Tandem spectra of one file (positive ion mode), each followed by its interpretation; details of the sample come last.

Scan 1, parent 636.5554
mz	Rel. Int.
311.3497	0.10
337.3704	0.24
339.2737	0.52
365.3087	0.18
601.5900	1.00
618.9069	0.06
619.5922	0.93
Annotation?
Ion formula C39H74NO5+; adduct and structure open. A better scan would help confirm this. Much of the strong signal is not assigned to this ion. Eluted at 22.8 min.

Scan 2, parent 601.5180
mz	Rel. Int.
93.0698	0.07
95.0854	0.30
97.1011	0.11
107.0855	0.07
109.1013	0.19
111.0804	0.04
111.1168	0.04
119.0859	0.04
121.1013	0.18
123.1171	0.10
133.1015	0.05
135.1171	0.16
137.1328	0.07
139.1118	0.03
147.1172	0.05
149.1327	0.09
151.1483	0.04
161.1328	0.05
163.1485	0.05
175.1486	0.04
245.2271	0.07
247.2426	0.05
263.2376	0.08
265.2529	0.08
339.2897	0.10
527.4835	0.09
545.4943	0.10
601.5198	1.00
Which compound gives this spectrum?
Likely formula C39H70O5 ([M+H-H2O]+, ion C39H69O4+). Estimated probability 0.85. Eluted at 22.8 min.
Fragment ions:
  601.5198 precursor
  545.4943 C36H65O3+
  527.4835 C36H63O2+
  339.2897 C21H39O3+
  265.2529 C18H33O+
  263.2376 C18H31O+
  247.2426 C18H31+
  245.2271 C18H29+
  175.1486 C13H19+
  163.1485 C12H19+
  161.1328 C12H17+
  151.1483 C11H19+
  149.1327 C11H17+
  147.1172 C11H15+
  139.1118 C9H15O+
  137.1328 C10H17+
  135.1171 C10H15+
  133.1015 C10H13+
  123.1171 C9H15+
  121.1013 C9H13+
  119.0859 C9H11+
  111.1168 C8H15+
  111.0804 C7H11O+
  109.1013 C8H13+
  107.0855 C8H11+
  97.1011 C7H13+
  95.0854 C7H11+
  93.0698 C7H9+

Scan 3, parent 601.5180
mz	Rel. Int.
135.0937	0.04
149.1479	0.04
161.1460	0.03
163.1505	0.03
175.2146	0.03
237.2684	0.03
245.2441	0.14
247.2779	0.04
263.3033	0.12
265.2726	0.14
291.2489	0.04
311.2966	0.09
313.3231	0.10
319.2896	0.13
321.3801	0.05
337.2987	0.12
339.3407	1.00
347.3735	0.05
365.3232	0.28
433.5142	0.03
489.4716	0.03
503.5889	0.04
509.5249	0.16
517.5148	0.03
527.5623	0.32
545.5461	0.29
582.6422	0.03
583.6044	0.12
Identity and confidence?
Best ion formula, uncertain: C39H69O4+. A better scan would help confirm this. Much of the strong signal is not assigned to this ion. Eluted at 22.8 min.

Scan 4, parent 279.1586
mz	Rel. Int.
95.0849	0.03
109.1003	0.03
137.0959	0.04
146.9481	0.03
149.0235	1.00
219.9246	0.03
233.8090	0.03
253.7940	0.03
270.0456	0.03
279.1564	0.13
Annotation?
Tentatively Dibutyl phthalate, CCCCOC(=O)c1ccccc1C(=O)OCCCC or a related isomer (C16H22O4, [M+H]+). Estimated probability 0.51. Eluted at 22.8 min.
Fragment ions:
  279.1564 precursor
  149.0235 C8H5O3+
  137.0959 C9H13O+
Chance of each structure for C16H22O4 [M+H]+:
  Dibutyl phthalate, CCCCOC(=O)c1ccccc1C(=O)OCCCC 51%
  Diisobutyl phthalate, CC(C)COC(=O)c1ccccc1C(=O)OCC(C)C 7%
  MEHP, CCCCC(CC)COC(=O)c1ccccc1C(=O)O 5%
  something else 37%

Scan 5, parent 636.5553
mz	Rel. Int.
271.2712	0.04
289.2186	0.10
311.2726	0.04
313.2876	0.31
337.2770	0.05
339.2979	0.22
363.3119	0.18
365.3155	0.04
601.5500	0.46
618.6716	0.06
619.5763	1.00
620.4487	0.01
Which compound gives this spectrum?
Ion formula C39H74NO5+; adduct and structure open. A better scan would help confirm this. Much of the strong signal is not assigned to this ion. Eluted at 22.9 min.

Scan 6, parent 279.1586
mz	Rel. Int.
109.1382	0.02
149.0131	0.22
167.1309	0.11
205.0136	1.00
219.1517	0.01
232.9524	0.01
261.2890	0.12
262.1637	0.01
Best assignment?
Ion formula C16H23O4+; adduct and structure open. A better scan would help confirm this. Much of the strong signal is not assigned to this ion. Eluted at 22.9 min.

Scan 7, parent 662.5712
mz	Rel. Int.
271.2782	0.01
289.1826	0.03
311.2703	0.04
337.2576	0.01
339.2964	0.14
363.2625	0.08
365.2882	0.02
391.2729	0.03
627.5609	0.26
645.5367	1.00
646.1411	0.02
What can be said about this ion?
Best ion formula, uncertain: C41H76NO5+. Eluted at 23.0 min.

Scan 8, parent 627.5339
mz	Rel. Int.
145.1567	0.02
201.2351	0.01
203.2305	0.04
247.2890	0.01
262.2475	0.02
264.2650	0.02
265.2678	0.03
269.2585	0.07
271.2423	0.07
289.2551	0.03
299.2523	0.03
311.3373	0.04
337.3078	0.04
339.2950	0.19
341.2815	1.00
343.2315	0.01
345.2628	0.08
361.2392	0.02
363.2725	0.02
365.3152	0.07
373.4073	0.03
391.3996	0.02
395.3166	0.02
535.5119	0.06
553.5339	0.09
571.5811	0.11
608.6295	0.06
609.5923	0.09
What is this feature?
Ion formula C41H71O4+; adduct and structure open. A better scan would help confirm this. Eluted at 23.0 min.

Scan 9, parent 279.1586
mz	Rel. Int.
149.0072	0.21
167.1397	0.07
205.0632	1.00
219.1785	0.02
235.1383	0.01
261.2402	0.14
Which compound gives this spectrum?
Ion formula C16H23O4+; adduct and structure open. A better scan would help confirm this. Much of the strong signal is not assigned to this ion. Eluted at 23.1 min.

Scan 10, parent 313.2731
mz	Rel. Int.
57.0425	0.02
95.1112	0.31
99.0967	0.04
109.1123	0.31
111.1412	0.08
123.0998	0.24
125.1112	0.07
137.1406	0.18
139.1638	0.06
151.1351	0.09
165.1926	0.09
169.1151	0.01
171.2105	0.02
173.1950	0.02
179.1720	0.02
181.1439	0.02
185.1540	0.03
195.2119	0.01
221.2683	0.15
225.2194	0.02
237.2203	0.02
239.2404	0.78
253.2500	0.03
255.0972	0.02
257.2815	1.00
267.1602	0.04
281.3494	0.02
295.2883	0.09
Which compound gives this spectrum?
Ion formula C19H37O3+; adduct and structure open. A better scan would help confirm this. Much of the strong signal is not assigned to this ion. Eluted at 23.2 min.

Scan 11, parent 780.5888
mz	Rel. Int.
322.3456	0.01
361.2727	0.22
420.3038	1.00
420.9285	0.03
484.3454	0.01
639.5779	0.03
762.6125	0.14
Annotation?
Ion formula C45H83NO7P+; adduct and structure open. A better scan would help confirm this. Estimated probability 0.97. Eluted at 23.2 min.
Fragment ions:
  361.2727 C23H37O3+

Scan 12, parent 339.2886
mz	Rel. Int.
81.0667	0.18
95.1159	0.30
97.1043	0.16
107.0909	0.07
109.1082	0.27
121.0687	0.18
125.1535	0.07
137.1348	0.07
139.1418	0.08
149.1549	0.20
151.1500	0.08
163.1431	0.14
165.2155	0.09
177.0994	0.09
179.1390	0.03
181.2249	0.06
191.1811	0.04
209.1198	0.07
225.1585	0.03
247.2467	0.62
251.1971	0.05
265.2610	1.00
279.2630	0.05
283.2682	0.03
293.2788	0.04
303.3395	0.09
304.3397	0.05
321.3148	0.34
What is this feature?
Best ion formula, uncertain: C21H39O3+. Much of the strong signal is not assigned to this ion. Eluted at 23.3 min.

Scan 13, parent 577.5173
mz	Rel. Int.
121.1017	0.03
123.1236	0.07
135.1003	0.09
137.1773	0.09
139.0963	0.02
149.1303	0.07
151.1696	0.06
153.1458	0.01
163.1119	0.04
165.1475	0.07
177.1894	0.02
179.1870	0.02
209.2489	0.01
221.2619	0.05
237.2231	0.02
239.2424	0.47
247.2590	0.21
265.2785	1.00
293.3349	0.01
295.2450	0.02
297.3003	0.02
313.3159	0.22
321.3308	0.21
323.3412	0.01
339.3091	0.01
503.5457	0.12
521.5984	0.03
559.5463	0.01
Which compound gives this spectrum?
Ion formula C37H69O4+; adduct and structure open. A better scan would help confirm this. Much of the strong signal is not assigned to this ion. Eluted at 23.4 min.

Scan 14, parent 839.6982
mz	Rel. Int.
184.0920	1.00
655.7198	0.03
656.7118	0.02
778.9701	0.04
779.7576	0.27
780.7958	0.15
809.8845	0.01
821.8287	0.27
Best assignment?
Best ion formula, uncertain: C49H96N2O6P+. A better scan would help confirm this. Much of the strong signal is not assigned to this ion. Eluted at 23.4 min.

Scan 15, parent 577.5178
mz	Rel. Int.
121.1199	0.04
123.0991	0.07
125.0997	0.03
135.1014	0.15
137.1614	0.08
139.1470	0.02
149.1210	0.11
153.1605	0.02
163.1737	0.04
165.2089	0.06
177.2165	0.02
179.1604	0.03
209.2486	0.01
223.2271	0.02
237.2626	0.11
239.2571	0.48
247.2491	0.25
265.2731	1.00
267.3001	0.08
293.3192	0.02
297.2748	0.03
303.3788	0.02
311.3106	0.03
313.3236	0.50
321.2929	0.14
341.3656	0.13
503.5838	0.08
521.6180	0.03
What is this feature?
Best ion formula, uncertain: C37H69O4+. A better scan would help confirm this. Much of the strong signal is not assigned to this ion. Eluted at 23.5 min.

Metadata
Organism or sample type: Homo sapiens
Instrument: LTQ Orbitrap Velos
Run details: time: 72 h; extract: chloroform/methanol lipid phase (MPLEx); method: lipidomics LC-MS/MS positive mode, LTQ Orbitrap Velos; treatment: mock infection (no virus); material: hepatocarcinoma cell line cells
Study: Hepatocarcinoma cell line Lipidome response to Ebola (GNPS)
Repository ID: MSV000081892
